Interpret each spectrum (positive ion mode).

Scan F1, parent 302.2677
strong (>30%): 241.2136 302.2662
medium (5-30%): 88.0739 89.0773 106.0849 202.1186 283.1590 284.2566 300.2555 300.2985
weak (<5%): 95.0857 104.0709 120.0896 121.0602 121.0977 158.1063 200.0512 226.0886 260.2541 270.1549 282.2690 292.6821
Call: Likely formula C17H35NO3 ([M+H]+, ion C17H36NO3+). tR 390 s.

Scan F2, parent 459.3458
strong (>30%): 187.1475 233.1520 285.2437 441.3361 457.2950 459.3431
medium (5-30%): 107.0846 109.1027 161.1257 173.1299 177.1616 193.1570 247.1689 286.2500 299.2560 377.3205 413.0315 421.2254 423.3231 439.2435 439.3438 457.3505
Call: Composition C29H47O4+; not identified further. A better scan would help confirm this. tR 394 s.

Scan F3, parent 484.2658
strong (>30%): 299.2567 [C18H35O3+] 484.2626 [C21H43NO9P+ (precursor)]
medium (5-30%): 88.0386 [C3H6NO2+] 98.9829 [H4O4P+] 106.0497 [C3H8NO3+] 155.0096 [C3H8O5P+] 173.0176 214.9866 234.9999 260.0495 300.2592 312.2567 313.2525 379.2240 [C18H36O6P+] 451.3249 466.2549 [C21H41NO8P+ (loss of H2O)] 469.3329 481.3288 481.3535 482.3451
weak (<5%): 124.1201 319.2414
Call: Tentatively the lipid LPS 15:0 (C21H42NO9P, [M+H]+). Estimated probability 0.52. tR 396 s.

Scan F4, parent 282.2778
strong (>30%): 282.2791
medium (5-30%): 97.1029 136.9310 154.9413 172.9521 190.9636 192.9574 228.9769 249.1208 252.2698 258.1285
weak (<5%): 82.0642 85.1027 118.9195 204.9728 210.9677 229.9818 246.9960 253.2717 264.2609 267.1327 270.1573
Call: Tentative composition C18H36NO+. A better scan would help confirm this. tR 398 s.

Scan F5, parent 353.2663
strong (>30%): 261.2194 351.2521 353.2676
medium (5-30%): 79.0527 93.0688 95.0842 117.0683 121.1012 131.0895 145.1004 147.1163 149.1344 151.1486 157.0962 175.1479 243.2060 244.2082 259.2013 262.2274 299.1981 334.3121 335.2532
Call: Tentatively the lipid MG 18:3 (C21H36O4, [M+H]+). tR 404 s.

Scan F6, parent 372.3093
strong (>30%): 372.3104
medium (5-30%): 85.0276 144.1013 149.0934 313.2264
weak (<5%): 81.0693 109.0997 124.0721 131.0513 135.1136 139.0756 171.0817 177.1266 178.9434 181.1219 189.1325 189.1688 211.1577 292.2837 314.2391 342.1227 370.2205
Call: Tentative composition C21H42NO4+. tR 406 s.

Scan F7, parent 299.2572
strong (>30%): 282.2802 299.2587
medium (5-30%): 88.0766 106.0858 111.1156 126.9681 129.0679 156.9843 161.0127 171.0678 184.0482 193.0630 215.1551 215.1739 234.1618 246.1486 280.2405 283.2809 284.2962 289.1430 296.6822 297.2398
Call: Tentative composition C18H35O3+. tR 406 s.

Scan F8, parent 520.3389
strong (>30%): 184.0719 [C5H15NO4P+] 520.3394 [C26H51NO7P+ (precursor)]
medium (5-30%): 124.9996 [C2H6O4P+]
weak (<5%): 185.0754 337.2714
Call: Probably LPC 18:2, C26H50NO7P, as [M+H]+. Estimated probability 0.84. tR 412 s.

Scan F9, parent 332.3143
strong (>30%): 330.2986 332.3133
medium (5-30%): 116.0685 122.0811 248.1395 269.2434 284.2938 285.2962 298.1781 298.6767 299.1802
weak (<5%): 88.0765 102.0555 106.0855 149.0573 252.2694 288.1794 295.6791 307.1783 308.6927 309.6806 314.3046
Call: Tentative composition C19H42NO3+. tR 415 s.

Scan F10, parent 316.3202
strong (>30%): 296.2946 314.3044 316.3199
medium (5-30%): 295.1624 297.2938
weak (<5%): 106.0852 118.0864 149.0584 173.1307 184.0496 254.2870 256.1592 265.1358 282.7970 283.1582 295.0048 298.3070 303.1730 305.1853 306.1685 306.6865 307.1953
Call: Formula candidates: C19H42NO2+ (score 0.69, explains 42%). Top candidate: [M+H]+ of C19H41NO2. Assuming C19H42NO2+: fragments: 118.0864 C5H12NO2+, 106.0852 C4H12NO2+. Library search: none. tR 416 s.

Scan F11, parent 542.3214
strong (>30%): 104.1064 [C5H14NO+] 483.2475 [C23H41NaO7P+ (loss of C3H9N)] 542.3215 [C26H50NNaO7P+ (precursor)]
medium (5-30%): 86.0961 [C5H12N+] 146.9814 [C2H5NaO4P+] 337.2699 484.2502 539.3123 539.8101
weak (<5%): 105.1087 180.9567 184.0725 337.2090 338.2758 439.2131 473.1913 483.1292 485.2554 498.3654 502.3265 539.2404 540.3125
Call: Likely formula C26H50NO7P ([M+Na]+, ion C26H50NNaO7P+). Estimated probability 0.96. tR 418 s.

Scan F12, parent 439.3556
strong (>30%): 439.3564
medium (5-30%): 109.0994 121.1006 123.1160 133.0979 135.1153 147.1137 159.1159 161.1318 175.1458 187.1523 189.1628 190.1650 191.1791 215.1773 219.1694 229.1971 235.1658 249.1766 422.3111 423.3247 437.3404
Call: Composition C30H47O2+; not identified further. tR 422 s.

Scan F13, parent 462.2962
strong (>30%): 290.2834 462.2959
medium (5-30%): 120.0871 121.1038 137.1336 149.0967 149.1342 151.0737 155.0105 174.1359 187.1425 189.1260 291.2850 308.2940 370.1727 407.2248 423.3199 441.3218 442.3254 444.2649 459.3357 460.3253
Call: Tentative composition C23H45NO6P+. A better scan would help confirm this. tR 429 s.

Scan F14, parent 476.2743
strong (>30%): 433.2318 [C19H39NaO7P+ (loss of C2H5N)] 476.2747 [C21H44NNaO7P+ (precursor)]
medium (5-30%): 136.9316 154.9416 177.1641 195.0011 [C3H9NaO6P+] 313.2727 [C19H37O3+] 314.2745 353.2667 415.2192 [C19H37NaO6P+ (loss of C2H7NO)] 434.2333 443.2414 449.1949 451.7442 467.2062 473.2703 473.7658
weak (<5%): 145.9972 [C2H6NNaO3P+] 210.9654 308.9436 440.8460 457.3303
Call: Probably LPE 16:0, C21H44NO7P, as [M+Na]+. Estimated probability 0.77. tR 431 s.

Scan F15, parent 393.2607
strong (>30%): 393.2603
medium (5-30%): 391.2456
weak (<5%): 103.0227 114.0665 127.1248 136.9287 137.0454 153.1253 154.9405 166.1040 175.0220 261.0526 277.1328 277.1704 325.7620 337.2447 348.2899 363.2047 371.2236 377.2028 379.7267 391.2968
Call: Formula: undetermined. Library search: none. tR 431 s.

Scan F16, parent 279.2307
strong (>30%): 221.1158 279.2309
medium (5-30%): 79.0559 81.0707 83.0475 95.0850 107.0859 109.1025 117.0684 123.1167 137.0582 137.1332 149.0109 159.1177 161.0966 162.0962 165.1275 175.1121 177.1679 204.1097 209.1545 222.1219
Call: Composition C18H31O2+; not identified further. tR 435 s.

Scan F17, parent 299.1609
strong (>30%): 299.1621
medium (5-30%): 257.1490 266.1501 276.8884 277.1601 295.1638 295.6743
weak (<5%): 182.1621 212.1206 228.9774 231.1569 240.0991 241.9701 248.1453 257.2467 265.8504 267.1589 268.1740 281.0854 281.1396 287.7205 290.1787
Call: Composition C17H24NaO3+; not identified further. Another ion of the same compound would help confirm this. tR 436 s.

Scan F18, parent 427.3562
strong (>30%): 205.1580 [C14H21O+] 233.1883 [C16H25O+] 409.3480 427.3562 [C29H47O2+ (precursor)]
medium (5-30%): 95.0847 [C7H11+] 121.1011 [C9H13+] 133.1004 [C10H13+] 135.1138 145.1000 [C11H13+] 147.1159 [C11H15+] 159.1152 [C12H15+] 161.1315 [C12H17+] 163.1460 175.1473 [C13H19+] 177.1634 [C13H21+] 189.1631 [C14H21+] 193.1583 [C13H21O+] 201.1633 [C15H21+] 207.1721 [C14H23O+] 215.1773 [C16H23+] 219.1724 [C15H23O+] 221.1880 [C15H25O+]
Call: Likely formula C29H46O2 ([M+H]+, ion C29H47O2+). Class: Prenol lipids. Estimated probability 0.84. tR 437 s.

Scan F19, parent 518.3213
strong (>30%): 459.2482 [C21H41NaO7P+ (loss of C3H9N)] 518.3204 [C24H50NNaO7P+ (precursor)]
medium (5-30%): 104.1063 [C5H14NO+] 184.0735 313.2738 [C19H37O3+] 460.2503 479.3124 [C24H48O7P+ (loss of H2NNa)] 480.3207 515.3146 515.8146 516.3181
weak (<5%): 86.0946 146.9805 [C2H5NaO4P+] 198.9675 457.3293 461.2498 467.2112 478.3334 495.8150 496.3021 497.3236 516.8210
Call: Probably LPC 16:0, C24H50NO7P, as [M+Na]+. Estimated probability 0.87. tR 438 s.

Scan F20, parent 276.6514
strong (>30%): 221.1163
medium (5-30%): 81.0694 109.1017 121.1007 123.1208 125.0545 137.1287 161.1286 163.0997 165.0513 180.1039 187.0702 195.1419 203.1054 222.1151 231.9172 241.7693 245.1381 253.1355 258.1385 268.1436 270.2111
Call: Formula: undetermined. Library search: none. tR 438 s.

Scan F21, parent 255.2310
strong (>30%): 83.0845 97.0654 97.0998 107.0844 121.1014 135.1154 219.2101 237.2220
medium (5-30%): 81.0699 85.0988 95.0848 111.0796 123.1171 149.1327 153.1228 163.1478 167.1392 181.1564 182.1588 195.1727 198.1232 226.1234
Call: Neutral losses: 2 H2O to 219.2101. Fragments with one fitting formula: 123.1171 C9H15+, 97.0998 C7H13+, 95.0848 C7H11+, 83.0845 C6H11+, 81.0699 C6H9+. Formula: undetermined. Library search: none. tR 440 s.

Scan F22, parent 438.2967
strong (>30%): 266.2835 [C18H36N+] 438.2975 [C21H45NO6P+ (precursor)]
medium (5-30%): 155.0092 [C3H8O5P+] 267.2866 284.2948 [C18H38NO+] 420.2896
weak (<5%): 140.0682 142.0235 145.0999 173.1329 177.1612 187.1471 [C14H19+] 201.1628 [C15H21+] 203.1773 233.1517 [C15H21O2+] 247.1672 285.2983 355.2177 364.2598 [C18H39NO4P+ (loss of C3H6O2)] 395.2561 [C19H40O6P+ (loss of C2H5N)] 421.2876 423.3231
Call: Probably LPE O-16:1, C21H44NO6P, as [M+H]+. Estimated probability 0.88. tR 446 s.

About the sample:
Organism or sample type: Mus musculus
Acquired on: maXis
Material: feces
Study: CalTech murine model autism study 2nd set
